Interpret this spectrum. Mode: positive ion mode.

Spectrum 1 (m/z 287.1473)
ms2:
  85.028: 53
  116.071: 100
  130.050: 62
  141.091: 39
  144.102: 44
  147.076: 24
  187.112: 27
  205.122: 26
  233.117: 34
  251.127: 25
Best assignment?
Precursor loses 2 H2O to 251.127. By mass alone: 116.071 C5H10NO2+, 85.028 C4H5O2+. Retention 2.4 min.

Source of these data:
Source: Homo sapiens
MS platform: Q Exactive
Method: C18 RP-UHPLC, positive mode, Q Exactive
Material: urine
Title: IIN - Seed Urine Data
MassIVE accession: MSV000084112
